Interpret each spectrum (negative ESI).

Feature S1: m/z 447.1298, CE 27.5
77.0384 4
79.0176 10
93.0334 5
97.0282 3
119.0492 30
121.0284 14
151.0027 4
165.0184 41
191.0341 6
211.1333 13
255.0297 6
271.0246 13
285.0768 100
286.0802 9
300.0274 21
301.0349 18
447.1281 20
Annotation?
[M-H]- of C22H24O10; a weak lead is Sakuranin, COc1cc2c(c(OC3OC(CO)C(O)C(O)C3O)c1)C(=O)CC(c1ccc(O)cc1)O2 or something close to it. Class: Flavonoids. Estimated probability 0.52.
Assigned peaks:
  165.0184 = C8H5O4-
  191.0341 = C10H7O4-
  285.0768 = C16H13O5-
  300.0274 = C15H8O7-•
  301.0349 = C15H9O7-
  447.1281 = C22H23O10- precursor

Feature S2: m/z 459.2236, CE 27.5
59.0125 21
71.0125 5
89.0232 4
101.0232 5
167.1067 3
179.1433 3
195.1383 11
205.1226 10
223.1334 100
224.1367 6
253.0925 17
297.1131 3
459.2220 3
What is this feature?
Ion C22H35O10-, likely [M-H]- of C22H36O10; structure open. Estimated probability 0.86.
Assigned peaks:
  195.1383 = C12H19O2-
  205.1226 = C13H17O2-
  223.1334 = C13H19O3-
  253.0925 = C9H17O8-
  459.2220 = C22H35O10- precursor

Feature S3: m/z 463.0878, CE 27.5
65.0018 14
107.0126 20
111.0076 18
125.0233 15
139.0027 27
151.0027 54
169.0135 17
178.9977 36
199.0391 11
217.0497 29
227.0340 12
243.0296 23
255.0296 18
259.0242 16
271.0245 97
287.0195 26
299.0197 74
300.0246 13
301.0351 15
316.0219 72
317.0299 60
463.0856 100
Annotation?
[M-H]- of C21H20O12; a weak lead is Myricitrin, CC1OC(Oc2c(-c3cc(O)c(O)c(O)c3)oc3cc(O)cc(O)c3c2=O)C(O)C(O)C1O or something close to it. Estimated probability 0.59.
Structure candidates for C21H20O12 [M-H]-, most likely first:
  Myricitrin, CC1OC(Oc2c(-c3cc(O)c(O)c(O)c3)oc3cc(O)cc(O)c3c2=O)C(O)C(O)C1O (14%)
  other (86%)
Assigned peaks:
  169.0135 = C7H5O5-
  217.0497 = C12H9O4-
  243.0296 = C13H7O5-
  259.0242 = C13H7O6-
  301.0351 = C15H9O7-
  316.0219 = C15H8O8-•
  317.0299 = C15H9O8-
  463.0856 = C21H19O12- precursor

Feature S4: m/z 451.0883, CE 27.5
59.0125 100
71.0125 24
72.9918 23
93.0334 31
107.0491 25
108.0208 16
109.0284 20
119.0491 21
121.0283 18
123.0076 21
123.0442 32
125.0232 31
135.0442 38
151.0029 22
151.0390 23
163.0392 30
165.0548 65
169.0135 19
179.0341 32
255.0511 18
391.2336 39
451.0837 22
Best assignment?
By mass alone: 108.0208 C4H2N3O-.

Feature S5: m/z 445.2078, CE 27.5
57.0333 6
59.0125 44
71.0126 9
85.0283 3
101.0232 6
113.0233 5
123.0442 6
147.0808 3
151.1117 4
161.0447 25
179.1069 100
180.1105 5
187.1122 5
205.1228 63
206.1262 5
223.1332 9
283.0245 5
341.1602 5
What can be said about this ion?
Tentative composition C21H33O10-. This spectrum alone may not be enough to confirm it. Estimated probability 0.83.
Assigned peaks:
  161.0447 = C6H9O5-
  179.1069 = C11H15O2-
  187.1122 = C13H15O-
  205.1228 = C13H17O2-
  223.1332 = C13H19O3-
  341.1602 = C17H25O7-

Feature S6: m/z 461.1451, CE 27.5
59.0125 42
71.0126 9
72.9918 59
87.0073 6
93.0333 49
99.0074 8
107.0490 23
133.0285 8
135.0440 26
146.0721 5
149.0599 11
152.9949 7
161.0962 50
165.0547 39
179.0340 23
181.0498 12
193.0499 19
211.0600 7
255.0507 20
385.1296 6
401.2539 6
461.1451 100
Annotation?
By mass alone: 146.0721 C8H8N3-.

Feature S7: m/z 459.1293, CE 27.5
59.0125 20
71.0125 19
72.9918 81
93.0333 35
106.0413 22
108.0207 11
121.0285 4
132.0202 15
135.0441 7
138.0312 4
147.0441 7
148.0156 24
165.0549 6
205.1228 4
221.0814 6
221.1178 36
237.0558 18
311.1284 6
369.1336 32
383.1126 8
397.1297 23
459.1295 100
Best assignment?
By mass alone: 138.0312 C5H4N3O2-, 108.0207 C4H2N3O-, 106.0413 C5H4N3-.

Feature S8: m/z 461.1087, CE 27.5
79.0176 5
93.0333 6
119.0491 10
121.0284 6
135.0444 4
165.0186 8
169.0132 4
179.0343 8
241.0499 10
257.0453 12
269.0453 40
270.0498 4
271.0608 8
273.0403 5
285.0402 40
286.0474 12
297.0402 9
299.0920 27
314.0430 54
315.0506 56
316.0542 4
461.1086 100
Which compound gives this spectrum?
[M-H]- of C22H22O11; a weak lead is methyl-quercitrin, Cc1c(O)cc2oc(-c3ccc(O)c(O)c3)c(OC3OC(C)C(O)C(O)C3O)c(=O)c2c1O or something close to it. Class: Flavonoids. Estimated probability 0.52.
Structure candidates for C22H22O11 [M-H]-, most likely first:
  methyl-quercitrin, Cc1c(O)cc2oc(-c3ccc(O)c(O)c3)c(OC3OC(C)C(O)C(O)C3O)c(=O)c2c1O (11%)
  Cc1c(O)cc(O)c2c(=O)c(OC3OC(C)C(O)C(O)C3O)c(-c3ccc(O)c(O)c3)oc12 (in silico) (5%)
  other (84%)
Assigned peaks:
  135.0444 = C8H7O2-
  165.0186 = C8H5O4-
  179.0343 = C9H7O4-
  241.0499 = C14H9O4-
  257.0453 = C14H9O5-
  269.0453 = C15H9O5-
  271.0608 = C15H11O5-
  273.0403 = C14H9O6-
  285.0402 = C15H9O6-
  286.0474 = C15H10O6-•
  297.0402 = C16H9O6-
  299.0920 = C17H15O5-
  314.0430 = C16H10O7-•
  315.0506 = C16H11O7-
  461.1086 = C22H21O11- precursor

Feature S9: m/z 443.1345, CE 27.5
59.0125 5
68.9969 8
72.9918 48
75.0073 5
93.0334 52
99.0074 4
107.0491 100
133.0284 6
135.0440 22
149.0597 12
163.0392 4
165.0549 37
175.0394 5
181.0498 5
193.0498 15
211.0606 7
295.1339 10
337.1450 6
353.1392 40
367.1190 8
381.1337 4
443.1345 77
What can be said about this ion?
Tentative composition C23H23O9-.

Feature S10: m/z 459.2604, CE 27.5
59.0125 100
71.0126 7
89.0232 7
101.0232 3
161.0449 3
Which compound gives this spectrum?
Formula candidates: C24H35N4O5- (score 0.09, explains 80%).

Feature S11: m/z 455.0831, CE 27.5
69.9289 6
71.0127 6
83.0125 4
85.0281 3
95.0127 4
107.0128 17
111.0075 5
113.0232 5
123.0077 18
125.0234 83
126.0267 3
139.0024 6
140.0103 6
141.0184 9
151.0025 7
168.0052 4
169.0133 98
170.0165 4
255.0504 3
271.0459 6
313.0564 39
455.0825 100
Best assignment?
Unassigned.

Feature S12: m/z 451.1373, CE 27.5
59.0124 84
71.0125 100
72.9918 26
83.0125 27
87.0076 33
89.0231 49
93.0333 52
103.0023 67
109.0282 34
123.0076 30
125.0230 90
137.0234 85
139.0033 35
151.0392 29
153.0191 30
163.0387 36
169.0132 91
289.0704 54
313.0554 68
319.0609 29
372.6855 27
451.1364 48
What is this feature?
By mass alone: 153.0191 C7H5O4-.

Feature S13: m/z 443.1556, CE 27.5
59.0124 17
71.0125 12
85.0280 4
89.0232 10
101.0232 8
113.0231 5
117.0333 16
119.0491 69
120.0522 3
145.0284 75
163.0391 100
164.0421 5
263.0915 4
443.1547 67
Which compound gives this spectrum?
Ion C20H27O11-, likely [M-H]- of C20H28O11; structure open.

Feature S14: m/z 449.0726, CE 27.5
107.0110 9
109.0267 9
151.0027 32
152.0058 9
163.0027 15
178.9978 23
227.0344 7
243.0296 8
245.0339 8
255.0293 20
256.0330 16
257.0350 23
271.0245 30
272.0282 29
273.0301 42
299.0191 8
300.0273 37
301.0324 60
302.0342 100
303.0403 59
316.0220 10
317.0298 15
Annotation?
Ion C20H17O12-, likely [M-H]- of C20H18O12; structure open.

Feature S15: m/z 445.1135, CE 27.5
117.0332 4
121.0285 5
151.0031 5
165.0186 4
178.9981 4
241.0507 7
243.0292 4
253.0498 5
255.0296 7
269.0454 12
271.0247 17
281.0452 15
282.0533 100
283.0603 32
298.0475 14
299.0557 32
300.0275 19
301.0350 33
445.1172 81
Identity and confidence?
Mass differences fit C6H10O4 to 299.0557, C6H10O5 to 283.0603.

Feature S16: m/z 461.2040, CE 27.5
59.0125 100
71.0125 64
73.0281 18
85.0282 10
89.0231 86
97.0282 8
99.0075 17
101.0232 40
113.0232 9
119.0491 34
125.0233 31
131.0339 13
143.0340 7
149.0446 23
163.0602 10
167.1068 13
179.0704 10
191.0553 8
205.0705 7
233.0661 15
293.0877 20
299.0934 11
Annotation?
Formula candidates: C22H29N4O7- (score 0.33, explains 95%).

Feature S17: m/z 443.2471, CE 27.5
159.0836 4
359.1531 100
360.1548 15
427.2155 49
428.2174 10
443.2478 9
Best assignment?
Formula candidates: C23H39O6S- (score 0.42, explains 59%); C26H36ClN2O2- (score 0.10, explains 59%).

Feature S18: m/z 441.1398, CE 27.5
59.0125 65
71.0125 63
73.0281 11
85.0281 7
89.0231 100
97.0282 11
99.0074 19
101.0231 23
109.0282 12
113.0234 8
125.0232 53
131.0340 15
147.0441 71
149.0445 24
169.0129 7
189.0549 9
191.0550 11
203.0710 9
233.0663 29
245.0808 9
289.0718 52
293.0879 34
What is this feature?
Ion C20H25O11-, likely [M-H]- of C20H26O11; structure open.

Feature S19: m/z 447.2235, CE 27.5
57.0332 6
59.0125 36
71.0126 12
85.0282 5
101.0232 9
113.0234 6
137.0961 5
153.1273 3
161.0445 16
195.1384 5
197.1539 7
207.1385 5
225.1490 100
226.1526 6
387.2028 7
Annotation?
Ion C21H35O10-, likely [M+CH3COO]- of C19H32O8; structure open. Estimated probability 0.82.
Assigned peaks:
  195.1384 = C12H19O2-
  197.1539 = C12H21O2-
  207.1385 = C13H19O2-
  225.1490 = C13H21O3-
  387.2028 = C19H31O8-

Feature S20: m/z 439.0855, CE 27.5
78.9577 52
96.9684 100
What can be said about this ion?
Tentative composition C12H24O15P-. This spectrum alone may not be enough to confirm it.

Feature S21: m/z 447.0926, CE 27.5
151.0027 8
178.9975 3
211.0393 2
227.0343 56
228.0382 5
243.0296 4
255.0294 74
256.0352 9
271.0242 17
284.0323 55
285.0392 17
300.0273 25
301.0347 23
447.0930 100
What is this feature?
Likely Kaempferol-3-O-glucoside, O=c1c(OC2OC(CO)C(O)C(O)C2O)c(-c2ccc(O)cc2)oc2cc(O)cc(O)c12 or a close isomer (C21H20O11, [M-H]-). Class: Flavonoids. Estimated probability 0.83.
Structure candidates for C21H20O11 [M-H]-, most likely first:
  Kaempferol-3-O-glucoside, O=c1c(OC2OC(CO)C(O)C(O)C2O)c(-c2ccc(O)cc2)oc2cc(O)cc(O)c12 (83%)
  other (17%)
Assigned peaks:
  227.0343 = C13H7O4-
  243.0296 = C13H7O5-
  284.0323 = C15H8O6-•
  300.0273 = C15H8O7-•
  301.0347 = C15H9O7-
  447.0930 = C21H19O11- precursor

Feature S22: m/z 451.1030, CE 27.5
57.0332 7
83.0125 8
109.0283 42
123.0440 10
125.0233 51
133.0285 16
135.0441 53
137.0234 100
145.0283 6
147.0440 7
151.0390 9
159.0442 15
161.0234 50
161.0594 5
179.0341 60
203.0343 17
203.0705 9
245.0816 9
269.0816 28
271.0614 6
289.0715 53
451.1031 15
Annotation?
Formula candidates: C20H24ClN4O2S2- (score 0.09, explains 100%).

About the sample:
Organism listed for the study: Cheniella glauca
Acquired on: Q Exactive
Dataset: Reference metabolome of Cheniella glauca, several tissues, redundant spectra removed
